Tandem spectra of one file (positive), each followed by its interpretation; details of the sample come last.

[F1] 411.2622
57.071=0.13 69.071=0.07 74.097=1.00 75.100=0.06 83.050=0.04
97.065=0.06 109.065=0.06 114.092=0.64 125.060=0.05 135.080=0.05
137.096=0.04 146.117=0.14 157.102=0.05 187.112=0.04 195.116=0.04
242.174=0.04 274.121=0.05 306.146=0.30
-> By mass alone: 157.102 C12H13+, 114.092 C6H12NO+, 109.065 C7H9O+, 97.065 C6H9O+, 74.097 C4H12N+, 69.071 C5H9+. Retention 6.4 min.

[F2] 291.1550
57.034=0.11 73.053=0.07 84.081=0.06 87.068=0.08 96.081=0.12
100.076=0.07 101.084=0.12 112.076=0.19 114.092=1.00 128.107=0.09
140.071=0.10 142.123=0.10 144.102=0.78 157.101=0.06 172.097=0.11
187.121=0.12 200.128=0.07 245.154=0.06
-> Ion C12H23N2O6+, likely [M+H]+ of C12H22N2O6; structure open. Confidence 0.89. Retention 6.4 min.
Peak formulas, by exact mass: m/z 200.128 C10H18NO3+ (C2H5NO3 lost); m/z 172.097 C8H14NO3+; m/z 144.102 C7H14NO2+; m/z 142.123 C8H16NO+; m/z 140.071 C7H10NO2+; m/z 128.107 C7H14NO+; m/z 114.092 C6H12NO+; m/z 112.076 C6H10NO+; m/z 100.076 C5H10NO+; m/z 96.081 C6H10N+; m/z 84.081 C5H10N+; m/z 57.034 C3H5O+

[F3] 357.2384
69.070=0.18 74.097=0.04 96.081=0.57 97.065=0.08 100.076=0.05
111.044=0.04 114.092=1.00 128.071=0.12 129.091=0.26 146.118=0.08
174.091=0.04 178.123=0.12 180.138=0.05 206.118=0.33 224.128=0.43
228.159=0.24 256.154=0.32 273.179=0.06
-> Ion C18H33N2O5+, likely [M+H]+ of C18H32N2O5; structure open. Confidence 0.71. Retention 6.5 min.
Peak formulas, by exact mass: m/z 228.159 C12H22NO3+; m/z 224.128 C12H18NO3+; m/z 180.138 C11H18NO+; m/z 178.123 C11H16NO+; m/z 174.091 C11H12NO+; m/z 146.118 C7H16NO2+; m/z 129.091 C7H13O2+; m/z 128.071 C6H10NO2+; m/z 114.092 C6H12NO+; m/z 100.076 C5H10NO+; m/z 97.065 C6H9O+; m/z 96.081 C6H10N+; m/z 69.070 C5H9+

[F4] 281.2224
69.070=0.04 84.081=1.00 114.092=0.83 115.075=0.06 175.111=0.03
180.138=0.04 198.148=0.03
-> Tentative composition C16H29N2O2+. Confidence 0.77. Retention 6.5 min.
Peak formulas, by exact mass: m/z 115.075 C6H11O2+; m/z 114.092 C6H12NO+; m/z 84.081 C5H10N+

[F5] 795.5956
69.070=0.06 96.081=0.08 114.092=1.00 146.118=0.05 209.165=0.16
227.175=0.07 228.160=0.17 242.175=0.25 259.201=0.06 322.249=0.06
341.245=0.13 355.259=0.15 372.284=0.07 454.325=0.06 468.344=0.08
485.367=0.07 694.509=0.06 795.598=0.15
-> By mass alone: 146.118 C7H16NO2+, 114.092 C6H12NO+, 96.081 C6H10N+, 69.070 C5H9+. Retention 6.6 min.

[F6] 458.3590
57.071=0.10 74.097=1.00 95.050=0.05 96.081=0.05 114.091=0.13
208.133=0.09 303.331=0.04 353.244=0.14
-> Formula candidates: C24H48N3O5+ (score 0.16, explains 54%). By mass alone: 114.091 C6H12NO+, 96.081 C6H10N+, 74.097 C4H12N+. Retention 6.6 min.

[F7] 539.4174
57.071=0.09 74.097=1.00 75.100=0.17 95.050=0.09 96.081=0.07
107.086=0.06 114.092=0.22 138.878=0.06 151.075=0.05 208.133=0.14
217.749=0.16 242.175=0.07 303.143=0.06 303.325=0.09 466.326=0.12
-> By mass alone: 114.092 C6H12NO+, 107.086 C8H11+, 96.081 C6H10N+, 95.050 C6H7O+, 74.097 C4H12N+. Retention 6.7 min.

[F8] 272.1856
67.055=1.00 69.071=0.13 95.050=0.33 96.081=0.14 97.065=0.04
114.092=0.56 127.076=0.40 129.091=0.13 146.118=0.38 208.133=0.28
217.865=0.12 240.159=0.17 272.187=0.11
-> Ion C14H26NO4+, likely [M+H]+ of C14H25NO4; structure open. Class: Fatty Acyls. Confidence 0.88. Retention 6.7 min.
Peak formulas, by exact mass: m/z 272.187 precursor; m/z 208.133 C12H18NO2+ (C2H8O2 lost); m/z 146.118 C7H16NO2+; m/z 129.091 C7H13O2+; m/z 127.076 C7H11O2+; m/z 114.092 C6H12NO+; m/z 97.065 C6H9O+; m/z 96.081 C6H10N+; m/z 95.050 C6H7O+; m/z 69.071 C5H9+; m/z 67.055 C5H7+

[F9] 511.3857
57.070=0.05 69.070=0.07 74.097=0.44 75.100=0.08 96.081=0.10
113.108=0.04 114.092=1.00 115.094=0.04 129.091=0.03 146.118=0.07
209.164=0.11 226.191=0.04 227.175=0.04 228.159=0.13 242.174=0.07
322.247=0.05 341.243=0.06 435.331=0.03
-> Formula candidates: C27H51N4O5+ (score 0.12, explains 70%). By mass alone: 146.118 C7H16NO2+, 114.092 C6H12NO+, 96.081 C6H10N+, 74.097 C4H12N+, 69.070 C5H9+. Retention 6.7 min.

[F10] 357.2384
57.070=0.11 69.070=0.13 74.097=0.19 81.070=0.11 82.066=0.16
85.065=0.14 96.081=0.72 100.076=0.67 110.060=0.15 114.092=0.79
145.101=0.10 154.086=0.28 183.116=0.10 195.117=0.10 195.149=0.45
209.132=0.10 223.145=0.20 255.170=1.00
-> Ion C18H33N2O5+, likely [M+H]+ of C18H32N2O5; structure open. Confidence 0.93. Retention 6.9 min.
Peak formulas, by exact mass: m/z 223.145 C12H19N2O2+; m/z 195.149 C11H19N2O+; m/z 195.117 C15H15+; m/z 154.086 C8H12NO2+; m/z 145.101 C11H13+; m/z 114.092 C6H12NO+; m/z 110.060 C6H8NO+; m/z 100.076 C5H10NO+; m/z 96.081 C6H10N+; m/z 85.065 C5H9O+; m/z 82.066 C5H8N+; m/z 81.070 C6H9+; m/z 74.097 C4H12N+; m/z 69.070 C5H9+; m/z 57.070 C4H9+

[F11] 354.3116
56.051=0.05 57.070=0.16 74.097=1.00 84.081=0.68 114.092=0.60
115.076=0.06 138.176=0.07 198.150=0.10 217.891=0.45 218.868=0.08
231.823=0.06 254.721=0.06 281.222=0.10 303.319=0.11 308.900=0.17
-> Formula candidates: C20H40N3O2+ (score 0.65, explains 54%). Top candidate: [M+H]+ of C20H39N3O2. Assuming C20H40N3O2+: assigned ions: 281.222 C16H29N2O2+, 198.150 C11H20NO2+, 115.076 C6H11O2+, 114.092 C6H12NO+, 84.081 C5H10N+, 74.097 C4H12N+, 57.070 C4H9+. Retention 7.0 min.

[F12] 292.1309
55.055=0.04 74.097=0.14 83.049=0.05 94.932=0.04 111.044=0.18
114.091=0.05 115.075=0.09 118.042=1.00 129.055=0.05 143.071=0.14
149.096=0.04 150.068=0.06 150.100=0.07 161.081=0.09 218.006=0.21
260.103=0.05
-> Tentative composition C14H18N3O4+. Confidence 0.69. Retention 7.0 min.
Peak formulas, by exact mass: m/z 260.103 C13H14N3O3+ (CH4O lost); m/z 161.081 C7H13O4+; m/z 143.071 C7H11O3+; m/z 129.055 C6H9O3+; m/z 118.042 C8H6O+•; m/z 115.075 C6H11O2+; m/z 114.091 C6H12NO+; m/z 111.044 C6H7O2+; m/z 83.049 C5H7O+; m/z 74.097 C4H12N+; m/z 55.055 C4H7+

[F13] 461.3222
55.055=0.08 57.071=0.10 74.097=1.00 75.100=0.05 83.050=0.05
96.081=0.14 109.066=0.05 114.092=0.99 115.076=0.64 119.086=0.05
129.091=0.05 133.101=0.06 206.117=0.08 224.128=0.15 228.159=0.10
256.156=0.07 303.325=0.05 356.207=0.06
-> By mass alone: 119.086 C9H11+, 115.076 C6H11O2+, 114.092 C6H12NO+, 96.081 C6H10N+, 74.097 C4H12N+. Retention 7.1 min.

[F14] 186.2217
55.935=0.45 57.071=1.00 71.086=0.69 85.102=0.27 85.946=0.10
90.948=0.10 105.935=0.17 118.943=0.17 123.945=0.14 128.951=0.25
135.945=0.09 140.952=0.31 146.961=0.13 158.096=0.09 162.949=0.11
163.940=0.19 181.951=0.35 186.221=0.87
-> Ion formula C12H28N+; adduct and structure open. Retention 7.2 min.

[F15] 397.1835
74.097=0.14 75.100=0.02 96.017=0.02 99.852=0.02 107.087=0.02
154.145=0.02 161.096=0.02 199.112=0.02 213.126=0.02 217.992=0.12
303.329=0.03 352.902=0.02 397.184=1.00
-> By mass alone: 161.096 C11H13O+, 74.097 C4H12N+. Retention 7.4 min.

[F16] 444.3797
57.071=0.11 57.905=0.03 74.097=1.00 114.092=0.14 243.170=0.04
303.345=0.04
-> Formula candidates: C24H50N3O4+ (score 0.51, explains 60%). Top candidate: [M+H]+ of C24H49N3O4. Assuming C24H50N3O4+: peaks explained: 114.092 C6H12NO+, 74.097 C4H12N+, 57.071 C4H9+. Retention 7.5 min.

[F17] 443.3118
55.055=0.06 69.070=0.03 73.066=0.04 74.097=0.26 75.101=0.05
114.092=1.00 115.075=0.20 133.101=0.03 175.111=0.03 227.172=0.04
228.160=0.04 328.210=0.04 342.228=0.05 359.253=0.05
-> Tentative composition C23H43N2O6+. This ion alone may not settle the call. Confidence 0.63. Retention 7.6 min.
Peak formulas, by exact mass: m/z 342.228 C18H32NO5+; m/z 115.075 C6H11O2+; m/z 114.092 C6H12NO+; m/z 74.097 C4H12N+; m/z 55.055 C4H7+

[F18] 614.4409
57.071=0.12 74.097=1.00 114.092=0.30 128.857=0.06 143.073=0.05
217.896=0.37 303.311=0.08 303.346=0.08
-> By mass alone: 114.092 C6H12NO+, 74.097 C4H12N+. Retention 7.7 min.

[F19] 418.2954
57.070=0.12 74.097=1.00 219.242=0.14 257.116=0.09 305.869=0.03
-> Formula candidates: C25H40NO4+ (score 0.67, explains 57%). Top candidate: [M+H]+ of C25H39NO4. Assuming C25H40NO4+: main product ions: 74.097 C4H12N+, 57.070 C4H9+. Retention 7.9 min.

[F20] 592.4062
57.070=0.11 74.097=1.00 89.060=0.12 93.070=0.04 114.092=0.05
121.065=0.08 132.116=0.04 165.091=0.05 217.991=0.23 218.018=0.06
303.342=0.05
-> By mass alone: 121.065 C8H9O+, 89.060 C4H9O2+, 74.097 C4H12N+, 57.070 C4H9+. Retention 8.0 min.

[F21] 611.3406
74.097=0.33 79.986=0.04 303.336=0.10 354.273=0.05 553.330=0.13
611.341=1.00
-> Tentative composition C30H52NaO11+. This ion alone may not settle the call. Retention 8.2 min.

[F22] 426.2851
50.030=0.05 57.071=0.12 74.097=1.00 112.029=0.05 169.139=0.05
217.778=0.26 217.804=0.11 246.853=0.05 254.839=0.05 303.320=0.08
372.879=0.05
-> Tentative composition C23H40NO6+. This scan alone may not settle the call. Confidence 0.75. Retention 8.4 min.
Peak formulas, by exact mass: m/z 74.097 C4H12N+; m/z 57.071 C4H9+

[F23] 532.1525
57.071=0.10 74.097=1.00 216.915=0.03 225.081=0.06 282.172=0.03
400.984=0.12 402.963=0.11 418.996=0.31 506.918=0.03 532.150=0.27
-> By mass alone: 74.097 C4H12N+, 57.071 C4H9+. Retention 8.5 min.

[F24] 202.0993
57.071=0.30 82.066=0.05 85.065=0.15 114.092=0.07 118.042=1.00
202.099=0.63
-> By mass alone: 114.092 C6H12NO+, 85.065 C5H9O+, 82.066 C5H8N+. Retention 8.8 min.

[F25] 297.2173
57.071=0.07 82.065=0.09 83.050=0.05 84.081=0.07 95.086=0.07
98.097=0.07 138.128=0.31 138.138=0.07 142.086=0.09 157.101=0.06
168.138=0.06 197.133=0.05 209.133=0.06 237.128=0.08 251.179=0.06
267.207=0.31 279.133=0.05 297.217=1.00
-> Ion formula C16H29N2O3+; adduct and structure open. This scan alone may not settle the call. Confidence 0.93. Retention 9.1 min.
Peak formulas, by exact mass: m/z 297.217 precursor; m/z 267.207 C15H27N2O2+ (CH2O lost); m/z 197.133 C15H17+; m/z 157.101 C12H13+; m/z 142.086 C7H12NO2+; m/z 138.128 C9H16N+; m/z 98.097 C6H12N+; m/z 95.086 C7H11+; m/z 84.081 C5H10N+; m/z 83.050 C5H7O+; m/z 82.065 C5H8N+; m/z 57.071 C4H9+

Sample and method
Source given for the study: environmental samples
Instrument: Q Exactive
Setting: shipboard incubation experiment
Method: LC-MS/MS positive mode, Q Exactive
Material: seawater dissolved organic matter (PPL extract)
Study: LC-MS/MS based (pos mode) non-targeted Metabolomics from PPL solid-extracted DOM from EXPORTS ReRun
